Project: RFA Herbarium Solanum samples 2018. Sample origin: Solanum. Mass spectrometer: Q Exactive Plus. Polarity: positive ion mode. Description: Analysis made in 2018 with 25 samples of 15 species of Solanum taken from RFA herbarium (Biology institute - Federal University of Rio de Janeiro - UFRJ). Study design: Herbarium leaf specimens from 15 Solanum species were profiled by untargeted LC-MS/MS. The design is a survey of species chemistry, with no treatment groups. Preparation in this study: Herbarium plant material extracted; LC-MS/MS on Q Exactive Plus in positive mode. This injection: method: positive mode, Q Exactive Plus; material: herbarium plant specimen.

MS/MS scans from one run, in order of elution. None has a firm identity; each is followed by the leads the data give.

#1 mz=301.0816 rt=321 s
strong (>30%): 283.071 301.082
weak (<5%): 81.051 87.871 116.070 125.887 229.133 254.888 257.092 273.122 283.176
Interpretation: [M+H]+ of C15H12N2O5; best candidate, uncertain: CN(C)c1ccc2nc3c(C(=O)O)cc(=O)c(O)c-3oc2c1.
Candidates for C15H12N2O5 [M+H]+, with the chance of each: CN(C)c1ccc2nc3c(C(=O)O)cc(=O)c(O)c-3oc2c1: 65% | something else: 35%
Peak assignments: 301.082 = precursor | 283.071 = C15H11N2O4+

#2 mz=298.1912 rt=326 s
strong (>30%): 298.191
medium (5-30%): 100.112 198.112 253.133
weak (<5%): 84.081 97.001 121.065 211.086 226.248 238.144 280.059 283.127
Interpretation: Likely Vamicamide, CC(CC(C(N)=O)(c1ccccc1)c1ccccn1)N(C)C (C18H23N3O, [M+H]+).
Candidates for C18H23N3O [M+H]+, with the chance of each: Vamicamide, CC(CC(C(N)=O)(c1ccccc1)c1ccccn1)N(C)C: 76% | something else: 24%
Peak assignments: 298.191 = precursor | 253.133 = C16H17N2O+ | 211.086 = C13H11N2O+ | 121.065 = C8H9O+ | 100.112 = C6H14N+ | 84.081 = C5H10N+

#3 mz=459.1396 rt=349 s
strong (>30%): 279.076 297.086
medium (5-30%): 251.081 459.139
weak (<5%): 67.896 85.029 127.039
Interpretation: Mass differences fit C6H10O5 to 297.086, C6H12O6 to 279.076. Ranked ion formulas (unconfirmed): C22H23N2O9+ (score 0.65, explains 93%). If right, neutral C22H22N2O9, [M+H]+. If C22H23N2O9+: peaks explained: 297.086 C16H13N2O4+, 279.076 C16H11N2O3+, 251.081 C15H11N2O2+. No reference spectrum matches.

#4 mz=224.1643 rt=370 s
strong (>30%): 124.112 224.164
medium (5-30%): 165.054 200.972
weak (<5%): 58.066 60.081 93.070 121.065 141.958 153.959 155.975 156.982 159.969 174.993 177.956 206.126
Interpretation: The ion is C13H22NO2+. This scan alone may not settle the call.
Peak assignments: 224.164 = precursor | 124.112 = C8H14N+ | 121.065 = C8H9O+ | 58.066 = C3H8N+

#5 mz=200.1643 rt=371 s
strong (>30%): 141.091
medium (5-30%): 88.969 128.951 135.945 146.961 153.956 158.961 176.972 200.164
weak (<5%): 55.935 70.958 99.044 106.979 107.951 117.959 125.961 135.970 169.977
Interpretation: Ion formula probably C11H22NO2+.
Peak assignments: 200.164 = precursor | 141.091 = C8H13O2+

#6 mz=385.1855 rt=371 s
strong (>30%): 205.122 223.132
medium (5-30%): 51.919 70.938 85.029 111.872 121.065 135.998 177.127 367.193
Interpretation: Ion C19H29O8+, likely [M+H]+ of C19H28O8; structure open.
Peak assignments: 223.132 = C13H19O3+ | 205.122 = C13H17O2+ | 177.127 = C12H17O+ | 121.065 = C8H9O+ | 85.029 = C4H5O2+

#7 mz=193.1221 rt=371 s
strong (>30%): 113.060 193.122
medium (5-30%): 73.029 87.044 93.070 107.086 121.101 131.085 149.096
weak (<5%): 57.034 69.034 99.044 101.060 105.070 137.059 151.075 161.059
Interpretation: Ion formula probably C12H17O2+.
Peak assignments: 193.122 = precursor | 149.096 = C10H13O+ | 131.085 = C10H11+ | 121.101 = C9H13+ | 113.060 = C6H9O2+ | 107.086 = C8H11+ | 99.044 = C5H7O2+ | 93.070 = C7H9+ | 87.044 = C4H7O2+ | 73.029 = C3H5O2+ | 69.034 = C4H5O+

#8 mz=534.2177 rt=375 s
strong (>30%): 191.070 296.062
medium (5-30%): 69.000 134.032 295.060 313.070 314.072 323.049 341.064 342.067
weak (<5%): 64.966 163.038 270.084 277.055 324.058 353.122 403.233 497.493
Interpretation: Ion formula probably C23H36NO13+.
Peak assignments: 403.233 = C20H35O8+ | 342.067 = C10H16NO12+ | 314.072 = C9H16NO11+ | 277.055 = C10H13O9+ | 191.070 = C11H11O3+

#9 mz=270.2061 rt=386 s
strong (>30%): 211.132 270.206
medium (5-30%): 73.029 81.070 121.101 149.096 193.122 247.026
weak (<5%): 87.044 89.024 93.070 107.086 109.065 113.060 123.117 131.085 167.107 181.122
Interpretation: Ion C15H28NO3+, likely [M]+ of C15H28NO3; structure open.
Peak assignments: 270.206 = precursor | 211.132 = C12H19O3+ | 193.122 = C12H17O2+ | 181.122 = C11H17O2+ | 167.107 = C10H15O2+ | 121.101 = C9H13+ | 81.070 = C6H9+ | 73.029 = C3H5O2+

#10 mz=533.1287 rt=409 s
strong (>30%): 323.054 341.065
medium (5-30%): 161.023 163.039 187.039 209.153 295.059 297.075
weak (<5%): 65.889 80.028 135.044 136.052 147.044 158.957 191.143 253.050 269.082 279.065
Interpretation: Ion C25H25O13+, likely [M+H]+ of C25H24O13; structure open.
Candidates for C25H24O13 [M+H]+, with the chance of each: O=C(C=Cc1ccc2c(c1)OC(C(=O)O)C(c1ccc(O)c(O)c1)O2)OC1CC(O)(C(=O)O)CC(O)C1O (in silico): 16% | something else: 84%
Peak assignments: 341.065 = C18H13O7+ | 323.054 = C18H11O6+ | 297.075 = C17H13O5+ | 295.059 = C17H11O5+ | 187.039 = C11H7O3+ | 163.039 = C9H7O3+ | 161.023 = C9H5O3+

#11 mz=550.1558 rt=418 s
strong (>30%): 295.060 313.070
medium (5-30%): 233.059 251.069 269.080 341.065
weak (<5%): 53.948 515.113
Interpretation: Ranked ion formulas (unconfirmed): C25H28NO13+ (score 0.44, explains 81%). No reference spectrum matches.

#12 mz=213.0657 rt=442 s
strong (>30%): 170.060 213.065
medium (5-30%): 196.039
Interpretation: [M+H]+ of C12H8N2O2; best candidate, uncertain: 4-Amino-1,8-naphthalimide, Nc1ccc2c3c(cccc13)C(=O)NC2=O.
Candidates for C12H8N2O2 [M+H]+, with the chance of each: 4-Amino-1,8-naphthalimide, Nc1ccc2c3c(cccc13)C(=O)NC2=O: 51% | something else: 49%
Peak assignments: 213.065 = precursor | 170.060 = C11H8NO+

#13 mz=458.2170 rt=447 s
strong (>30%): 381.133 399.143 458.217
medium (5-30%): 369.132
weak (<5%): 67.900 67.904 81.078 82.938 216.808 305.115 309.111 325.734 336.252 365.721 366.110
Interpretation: Mass differences fit C3H9N to 399.143. Ranked ion formulas (unconfirmed): C25H32NO7+ (score 0.84, explains 61%). If C25H32NO7+: main product ions: 399.143 C22H23O7+, 381.133 C22H21O6+, 369.132 C21H21O6+. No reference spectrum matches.

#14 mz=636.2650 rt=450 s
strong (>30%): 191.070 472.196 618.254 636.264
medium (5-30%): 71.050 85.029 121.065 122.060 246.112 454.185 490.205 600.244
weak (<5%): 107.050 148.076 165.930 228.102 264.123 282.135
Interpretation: Mass differences fit H2O to 618.254. Ranked ion formulas (unconfirmed): C31H42NO13+ (score 0.88, explains 85%). If C31H42NO13+: main product ions: 618.254 C31H40NO12+, 600.244 C31H38NO11+, 472.196 C25H30NO8+, 454.185 C25H28NO7+, 246.112 C14H16NO3+, 191.070 C11H11O3+, 122.060 C7H8NO+, 121.065 C8H9O+, 85.029 C4H5O2+, 71.050 C4H7O+. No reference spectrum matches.

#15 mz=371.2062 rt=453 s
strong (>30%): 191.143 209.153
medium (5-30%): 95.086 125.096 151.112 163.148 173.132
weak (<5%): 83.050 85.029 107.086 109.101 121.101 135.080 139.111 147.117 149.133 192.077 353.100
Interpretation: Ion C19H31O7+, likely [M+H]+ of C19H30O7; structure open.
Peak assignments: 209.153 = C13H21O2+ | 191.143 = C13H19O+ | 173.132 = C13H17+ | 163.148 = C12H19+ | 151.112 = C10H15O+ | 147.117 = C11H15+ | 125.096 = C8H13O+ | 121.101 = C9H13+ | 109.101 = C8H13+ | 107.086 = C8H11+ | 95.086 = C7H11+

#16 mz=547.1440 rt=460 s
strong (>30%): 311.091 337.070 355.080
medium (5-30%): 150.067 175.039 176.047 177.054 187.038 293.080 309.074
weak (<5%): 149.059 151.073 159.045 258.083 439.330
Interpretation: Ion C26H27O13+, likely [M+H]+ of C26H26O13; structure open.
Peak assignments: 355.080 = C19H15O7+ | 337.070 = C19H13O6+ | 311.091 = C18H15O5+ | 293.080 = C18H13O4+ | 187.038 = C11H7O3+ | 177.054 = C10H9O3+ | 175.039 = C10H7O3+ | 150.067 = C9H10O2+• | 149.059 = C9H9O2+

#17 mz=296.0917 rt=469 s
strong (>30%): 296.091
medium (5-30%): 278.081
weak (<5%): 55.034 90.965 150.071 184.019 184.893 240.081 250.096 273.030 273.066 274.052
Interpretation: Mass differences fit H2O to 278.081. Ranked ion formulas (unconfirmed): C17H14NO4+ (score 0.93, explains 34%). If right, neutral C17H13NO4, [M+H]+. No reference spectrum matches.

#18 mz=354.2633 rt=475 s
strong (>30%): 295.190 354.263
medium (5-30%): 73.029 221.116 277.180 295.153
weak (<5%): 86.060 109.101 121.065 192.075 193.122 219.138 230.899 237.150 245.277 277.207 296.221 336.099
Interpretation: Ion formula probably C20H36NO4+.
Peak assignments: 354.263 = precursor | 296.221 = C17H30NO3+ | 295.190 = C17H27O4+ | 277.180 = C17H25O3+ | 193.122 = C12H17O2+ | 121.065 = C8H9O+ | 109.101 = C8H13+ | 86.060 = C4H8NO+ | 73.029 = C3H5O2+

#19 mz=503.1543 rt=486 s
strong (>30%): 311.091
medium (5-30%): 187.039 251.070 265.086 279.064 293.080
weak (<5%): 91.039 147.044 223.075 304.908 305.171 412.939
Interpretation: Ion formula probably C25H27O11+.
Peak assignments: 311.091 = C18H15O5+ | 293.080 = C18H13O4+ | 265.086 = C17H13O3+ | 251.070 = C16H11O3+ | 187.039 = C11H7O3+

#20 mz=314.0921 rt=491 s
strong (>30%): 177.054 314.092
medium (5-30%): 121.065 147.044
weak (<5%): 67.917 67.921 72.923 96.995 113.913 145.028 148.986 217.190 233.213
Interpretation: By mass alone: 121.065 C8H9O+. No confident formula. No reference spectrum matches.

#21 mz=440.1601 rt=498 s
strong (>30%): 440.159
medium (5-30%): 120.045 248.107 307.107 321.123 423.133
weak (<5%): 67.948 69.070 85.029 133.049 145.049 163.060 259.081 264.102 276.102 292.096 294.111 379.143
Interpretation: Ion C26H22N3O4+, likely [M+H]+ of C26H21N3O4; structure open.
Peak assignments: 440.159 = precursor | 423.133 = C26H19N2O4+ | 379.143 = C25H19N2O2+ | 321.123 = C19H17N2O3+ | 307.107 = C18H15N2O3+ | 294.111 = C18H16NO3+ | 292.096 = C18H14NO3+ | 276.102 = C18H14NO2+ | 264.102 = C17H14NO2+ | 248.107 = C17H14NO+ | 145.049 = C6H9O4+ | 133.049 = C5H9O4+ | 120.045 = C7H6NO+ | 85.029 = C4H5O2+ | 69.070 = C5H9+

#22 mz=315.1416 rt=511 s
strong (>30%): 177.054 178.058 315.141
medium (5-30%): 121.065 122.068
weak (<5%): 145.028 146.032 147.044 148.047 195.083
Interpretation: Ion formula probably C18H20NO4+. The selected precursor is its M+1 isotope peak.

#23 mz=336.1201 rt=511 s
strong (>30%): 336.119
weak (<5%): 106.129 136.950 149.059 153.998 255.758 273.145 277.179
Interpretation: The ion is C18H19NNaO4+. This ion alone may not settle the call.

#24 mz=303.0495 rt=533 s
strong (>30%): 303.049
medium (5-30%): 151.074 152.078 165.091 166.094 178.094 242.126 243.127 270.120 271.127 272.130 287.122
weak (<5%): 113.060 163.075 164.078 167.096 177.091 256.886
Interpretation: By mass alone: 113.060 C6H9O2+. No confident formula. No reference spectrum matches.

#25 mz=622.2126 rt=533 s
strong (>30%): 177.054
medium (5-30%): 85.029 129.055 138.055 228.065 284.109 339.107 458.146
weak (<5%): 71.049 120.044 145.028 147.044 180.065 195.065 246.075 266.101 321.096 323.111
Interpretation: Ion C29H36NO14+, likely [M+NH4]+ of C29H32O14; structure open.
Peak assignments: 339.107 = C16H19O8+ | 266.101 = C13H16NO5+ | 228.065 = C13H10NO3+ | 177.054 = C10H9O3+ | 147.044 = C9H7O2+ | 129.055 = C6H9O3+ | 85.029 = C4H5O2+
